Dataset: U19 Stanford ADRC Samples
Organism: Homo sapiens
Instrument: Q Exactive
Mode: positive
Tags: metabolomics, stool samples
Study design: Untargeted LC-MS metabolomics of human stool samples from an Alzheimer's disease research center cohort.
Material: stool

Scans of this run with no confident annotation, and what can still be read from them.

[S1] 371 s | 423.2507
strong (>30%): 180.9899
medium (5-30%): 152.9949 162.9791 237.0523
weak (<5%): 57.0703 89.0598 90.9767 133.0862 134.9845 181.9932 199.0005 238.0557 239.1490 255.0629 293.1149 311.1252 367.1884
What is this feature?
[M+H]+ of C20H39O7P, probably dibutyl 2-dibutoxyphosphorylbutanedioate, CCCCOC(=O)CC(C(=O)OCCCC)P(=O)(OCCCC)OCCCC.
Ranked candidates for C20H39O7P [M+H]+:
- dibutyl 2-dibutoxyphosphorylbutanedioate, CCCCOC(=O)CC(C(=O)OCCCC)P(=O)(OCCCC)OCCCC (75%)
- something else (25%)
Annotated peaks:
- 134.9845 C3H4O4P+
- 152.9949 C3H6O5P+
- 162.9791 C4H4O5P+
- 180.9899 C4H6O6P+
- 237.0523 C8H14O6P+

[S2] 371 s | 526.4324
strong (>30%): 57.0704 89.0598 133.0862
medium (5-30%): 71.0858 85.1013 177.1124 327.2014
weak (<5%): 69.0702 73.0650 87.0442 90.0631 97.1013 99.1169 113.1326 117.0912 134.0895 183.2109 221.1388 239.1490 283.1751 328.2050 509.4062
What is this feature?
Tentatively CCCCCCCCCCCCCOCCOCCOCCOCCOCCOCCOCCO or a related isomer (C27H56O8, [M+NH4]+).
Ranked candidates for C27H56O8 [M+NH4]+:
- CCCCCCCCCCCCCOCCOCCOCCOCCOCCOCCOCCO (69%)
- CC(C)CCCCCCCCCCOCCOCCOCCOCCOCCOCCOCCO (4%)
- something else (27%)
Annotated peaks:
- 57.0704 C4H9+
- 71.0858 C5H11+
- 85.1013 C6H13+
- 327.2014 C14H31O8+

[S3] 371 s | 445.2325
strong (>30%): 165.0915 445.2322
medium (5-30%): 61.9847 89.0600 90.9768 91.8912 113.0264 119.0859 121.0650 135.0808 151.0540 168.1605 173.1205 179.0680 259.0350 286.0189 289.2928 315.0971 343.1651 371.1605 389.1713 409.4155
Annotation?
Likely formula C20H39O7P ([M+Na]+, ion C20H39NaO7P+). This scan alone may not settle the call.
Ranked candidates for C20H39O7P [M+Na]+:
- dibutyl 2-dibutoxyphosphorylbutanedioate, CCCCOC(=O)CC(C(=O)OCCCC)P(=O)(OCCCC)OCCCC (48%)
- CC(C)COC(=O)CC(C(=O)OCC(C)C)P(=O)(OCC(C)C)OCC(C)C (in silico) (4%)
- something else (48%)
Annotated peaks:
- 89.0600 C4H9O2+
- 119.0859 C9H11+
- 121.0650 C8H9O+
- 135.0808 C9H11O+
- 151.0540 C12H7+
- 165.0915 C10H13O2+
- 179.0680 C8H12NaO3+
- 259.0350 C8H13NaO6P+
- 315.0971 C12H21NaO6P+
- 343.1651 C15H29NaO5P+
- 371.1605 C16H29NaO6P+ loss of C4H10O
- 389.1713 C16H31NaO7P+ loss of C4H8
- 445.2322 C20H39NaO7P+ (precursor)

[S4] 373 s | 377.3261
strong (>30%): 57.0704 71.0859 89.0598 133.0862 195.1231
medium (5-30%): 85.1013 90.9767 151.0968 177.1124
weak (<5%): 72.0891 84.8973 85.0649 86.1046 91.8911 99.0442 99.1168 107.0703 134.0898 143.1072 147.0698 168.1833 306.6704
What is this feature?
Tentatively 2-[2-[2-(2-tridecoxyethoxy)ethoxy]ethoxy]ethanol, CCCCCCCCCCCCCOCCOCCOCCOCCO or a related isomer (C21H44O5, [M+H]+).
Ranked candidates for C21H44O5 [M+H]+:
- 2-[2-[2-(2-tridecoxyethoxy)ethoxy]ethoxy]ethanol, CCCCCCCCCCCCCOCCOCCOCCOCCO (58%)
- something else (42%)
Annotated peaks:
- 57.0704 C4H9+
- 71.0859 C5H11+
- 85.1013 C6H13+
- 107.0703 C4H11O3+
- 143.1072 C8H15O2+
- 151.0968 C6H15O4+
- 195.1231 C8H19O5+

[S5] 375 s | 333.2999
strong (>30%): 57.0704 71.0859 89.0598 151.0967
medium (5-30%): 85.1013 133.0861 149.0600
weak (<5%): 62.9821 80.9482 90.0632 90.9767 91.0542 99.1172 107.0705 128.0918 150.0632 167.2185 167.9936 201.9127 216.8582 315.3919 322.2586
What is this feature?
Tentatively 2-[2-(2-tridecoxyethoxy)ethoxy]ethanol, CCCCCCCCCCCCCOCCOCCOCCO or a related isomer (C19H40O4, [M+H]+).
Ranked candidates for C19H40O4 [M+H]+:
- 2-[2-(2-tridecoxyethoxy)ethoxy]ethanol, CCCCCCCCCCCCCOCCOCCOCCO (64%)
- 2-[2-[2-(11-methyldodecoxy)ethoxy]ethoxy]ethanol, CC(C)CCCCCCCCCCOCCOCCOCCO (4%)
- something else (32%)
Annotated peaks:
- 57.0704 C4H9+
- 71.0859 C5H11+
- 85.1013 C6H13+
- 107.0705 C4H11O3+
- 151.0967 C6H15O4+

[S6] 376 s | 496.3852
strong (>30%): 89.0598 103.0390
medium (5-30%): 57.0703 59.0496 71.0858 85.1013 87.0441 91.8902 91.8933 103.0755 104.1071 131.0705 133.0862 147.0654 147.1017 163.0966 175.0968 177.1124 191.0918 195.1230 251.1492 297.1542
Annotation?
Tentatively CCCCCCCCCCCCCOCCOCCOCCOCCOCCOCC(=O)O or a related isomer (C25H50O8, [M+NH4]+).
Ranked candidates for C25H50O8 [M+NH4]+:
- CCCCCCCCCCCCCOCCOCCOCCOCCOCCOCC(=O)O (58%)
- something else (42%)
Annotated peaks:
- 57.0703 C4H9+
- 59.0496 C3H7O+
- 71.0858 C5H11+
- 85.1013 C6H13+
- 87.0441 C4H7O2+
- 89.0598 C4H9O2+
- 103.0390 C4H7O3+
- 103.0755 C5H11O2+
- 131.0705 C6H11O3+
- 133.0862 C6H13O3+
- 147.0654 C6H11O4+
- 147.1017 C7H15O3+
- 163.0966 C7H15O4+
- 175.0968 C8H15O4+
- 177.1124 C8H17O4+
- 191.0918 C8H15O5+
- 195.1230 C8H19O5+
- 251.1492 C11H23O6+
- 297.1542 C12H25O8+

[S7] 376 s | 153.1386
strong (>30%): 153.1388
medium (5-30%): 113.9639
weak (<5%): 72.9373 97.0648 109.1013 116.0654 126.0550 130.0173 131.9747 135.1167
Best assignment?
Ion formula probably C9H17N2+. This scan alone may not settle the call.

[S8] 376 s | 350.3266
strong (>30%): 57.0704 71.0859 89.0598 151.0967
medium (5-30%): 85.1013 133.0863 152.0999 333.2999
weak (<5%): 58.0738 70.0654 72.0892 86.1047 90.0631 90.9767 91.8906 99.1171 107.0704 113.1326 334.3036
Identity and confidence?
Tentatively 2-[2-(2-tridecoxyethoxy)ethoxy]ethanol, CCCCCCCCCCCCCOCCOCCOCCO or a related isomer (C19H40O4, [M+NH4]+). Likely class: Organooxygen compounds.
Ranked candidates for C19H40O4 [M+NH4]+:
- 2-[2-(2-tridecoxyethoxy)ethoxy]ethanol, CCCCCCCCCCCCCOCCOCCOCCO (59%)
- 2-[2-[2-(11-methyldodecoxy)ethoxy]ethoxy]ethanol, CC(C)CCCCCCCCCCOCCOCCOCCO (7%)
- something else (34%)
Annotated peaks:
- 57.0704 C4H9+
- 71.0859 C5H11+
- 85.1013 C6H13+
- 107.0704 C4H11O3+
- 151.0967 C6H15O4+
- 333.2999 C19H41O4+ loss of NH3

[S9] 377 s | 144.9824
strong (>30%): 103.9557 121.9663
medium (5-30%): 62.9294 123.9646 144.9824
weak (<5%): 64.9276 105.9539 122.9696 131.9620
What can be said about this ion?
Likely inorganic or metal-containing ion.

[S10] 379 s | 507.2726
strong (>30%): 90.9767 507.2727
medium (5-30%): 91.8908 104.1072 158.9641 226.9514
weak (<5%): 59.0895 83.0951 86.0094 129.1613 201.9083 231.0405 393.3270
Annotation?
Composition C29H40NaO6+; not identified further. This ion alone may not settle the call. Much of the strong signal is not assigned to this ion.

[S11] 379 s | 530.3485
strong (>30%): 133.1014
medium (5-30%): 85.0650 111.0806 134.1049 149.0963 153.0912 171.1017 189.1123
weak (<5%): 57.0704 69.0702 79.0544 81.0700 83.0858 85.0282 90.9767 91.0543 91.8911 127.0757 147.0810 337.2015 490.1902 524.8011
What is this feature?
Likely formula C31H44O6 ([M+NH4]+, ion C31H48NO6+). Likely class: Benzene and substituted derivatives.
Annotated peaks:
- 85.0650 C5H9O+
- 111.0806 C7H11O+
- 127.0757 C7H11O2+
- 133.1014 C10H13+
- 149.0963 C10H13O+
- 153.0912 C9H13O2+
- 171.1017 C9H15O3+
- 189.1123 C9H17O4+

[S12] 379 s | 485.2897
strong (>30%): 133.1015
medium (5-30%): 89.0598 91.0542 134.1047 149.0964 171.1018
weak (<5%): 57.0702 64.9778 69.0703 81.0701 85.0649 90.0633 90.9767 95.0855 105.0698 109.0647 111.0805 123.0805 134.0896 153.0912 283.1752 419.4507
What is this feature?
[M+H]+ of C29H40O6, probably CCCc1ccc(C2OC(C(O)CO)C3OC(c4ccc(CCC)cc4)OC(CCC)C3O2)cc1.
Ranked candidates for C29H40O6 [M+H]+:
- CCCc1ccc(C2OC(C(O)CO)C3OC(c4ccc(CCC)cc4)OC(CCC)C3O2)cc1 (72%)
- something else (28%)
Annotated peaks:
- 91.0542 C7H7+ benzyl/tropylium
- 133.1015 C10H13+
- 149.0964 C10H13O+
- 171.1018 C9H15O3+

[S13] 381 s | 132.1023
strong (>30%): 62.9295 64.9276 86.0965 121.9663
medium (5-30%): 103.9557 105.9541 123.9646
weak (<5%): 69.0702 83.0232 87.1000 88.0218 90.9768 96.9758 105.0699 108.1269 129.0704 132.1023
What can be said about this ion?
Likely formula C6H13NO2 ([M+H]+, ion C6H14NO2+). Much of the strong signal is not assigned to this ion.

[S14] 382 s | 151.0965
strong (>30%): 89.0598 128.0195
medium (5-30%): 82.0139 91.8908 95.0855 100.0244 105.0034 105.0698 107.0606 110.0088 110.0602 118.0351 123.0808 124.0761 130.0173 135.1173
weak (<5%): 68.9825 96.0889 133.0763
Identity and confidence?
[M+H]+ of C6H14O4, probably Triethylene glycol, OCCOCCOCCO.

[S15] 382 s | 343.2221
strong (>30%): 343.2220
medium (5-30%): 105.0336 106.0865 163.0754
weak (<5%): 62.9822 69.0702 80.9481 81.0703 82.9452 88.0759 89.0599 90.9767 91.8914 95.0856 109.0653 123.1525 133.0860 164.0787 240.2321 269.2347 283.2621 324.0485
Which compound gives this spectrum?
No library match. Formula candidates: C17H31N2O5+ (68% of fragment height). Small ions: 133.0860 C6H13O3+, 109.0653 C7H9O+, 106.0865 C4H12NO2+, 95.0856 C7H11+, 89.0599 C4H9O2+, 88.0759 C4H10NO+, 81.0703 C6H9+, 69.0702 C5H9+.

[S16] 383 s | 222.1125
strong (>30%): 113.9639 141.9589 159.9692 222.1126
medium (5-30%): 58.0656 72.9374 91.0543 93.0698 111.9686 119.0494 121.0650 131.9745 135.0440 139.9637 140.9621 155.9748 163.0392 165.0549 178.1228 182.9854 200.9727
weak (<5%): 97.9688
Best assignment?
Ion formula probably C12H16NO3+. Much of the strong signal is not assigned to this ion.

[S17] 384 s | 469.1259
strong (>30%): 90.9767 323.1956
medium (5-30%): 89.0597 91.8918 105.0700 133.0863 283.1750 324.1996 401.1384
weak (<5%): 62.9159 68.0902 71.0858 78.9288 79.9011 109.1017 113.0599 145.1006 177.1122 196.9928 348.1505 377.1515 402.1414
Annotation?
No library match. Formula: undetermined. Small ions: 133.0863 C6H13O3+, 105.0700 C8H9+, 89.0597 C4H9O2+.

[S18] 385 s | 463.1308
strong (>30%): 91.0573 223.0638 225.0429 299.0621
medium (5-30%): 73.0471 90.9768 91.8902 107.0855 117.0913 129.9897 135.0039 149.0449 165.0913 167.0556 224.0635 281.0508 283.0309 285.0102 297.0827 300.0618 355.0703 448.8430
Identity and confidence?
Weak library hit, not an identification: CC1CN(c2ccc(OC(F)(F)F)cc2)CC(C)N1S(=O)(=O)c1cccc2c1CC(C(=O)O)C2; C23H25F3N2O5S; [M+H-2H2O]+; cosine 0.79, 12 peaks. Formula: undetermined. Small ions: 149.0449 C5H9O5+, 117.0913 C6H13O2+, 107.0855 C8H11+.

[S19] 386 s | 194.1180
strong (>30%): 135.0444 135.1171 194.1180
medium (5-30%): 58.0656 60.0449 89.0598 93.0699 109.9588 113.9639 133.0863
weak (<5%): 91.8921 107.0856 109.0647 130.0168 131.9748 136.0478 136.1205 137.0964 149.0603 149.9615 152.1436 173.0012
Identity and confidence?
Ion formula probably C11H16NO2+.
Ranked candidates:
- (3-carboxyphenyl)methyl-trimethylazanium, C[N+](C)(C)Cc1cccc(C(=O)O)c1 as [M]+ (30%)
- (4-carboxyphenyl)methyl-trimethylazanium, C[N+](C)(C)Cc1ccc(C(=O)O)cc1 as [M]+ (17%)
- 1,3-Benzodioxolylbutanamine, CCC(N)Cc1ccc2c(c1)OCO2 as [M+H]+ (7%)
- something else (46%)
Annotated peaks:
- 58.0656 C3H8N+
- 60.0449 C2H6NO+
- 93.0699 C7H9+
- 107.0856 C8H11+ loss of C3H5NO2
- 109.0647 C7H9O+ loss of C4H7NO
- 135.0444 C8H7O2+ loss of C3H9N
- 135.1171 C10H15+ loss of CHNO2
- 137.0964 C9H13O+ loss of C2H3NO
- 149.0603 C9H9O2+ loss of C2H7N
- 194.1180 C11H16NO2+ (precursor)

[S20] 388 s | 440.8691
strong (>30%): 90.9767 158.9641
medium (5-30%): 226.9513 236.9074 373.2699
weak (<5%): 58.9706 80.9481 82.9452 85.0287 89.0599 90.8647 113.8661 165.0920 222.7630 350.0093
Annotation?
Likely inorganic or metal-containing ion.

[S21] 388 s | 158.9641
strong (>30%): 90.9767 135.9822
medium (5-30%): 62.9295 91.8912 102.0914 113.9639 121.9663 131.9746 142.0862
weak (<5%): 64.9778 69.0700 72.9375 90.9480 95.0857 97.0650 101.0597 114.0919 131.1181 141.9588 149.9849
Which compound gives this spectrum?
Likely inorganic or metal-containing ion.

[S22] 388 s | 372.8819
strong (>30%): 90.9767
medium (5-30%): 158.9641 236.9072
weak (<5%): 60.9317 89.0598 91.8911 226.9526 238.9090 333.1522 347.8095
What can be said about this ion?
Likely inorganic or metal-containing ion.
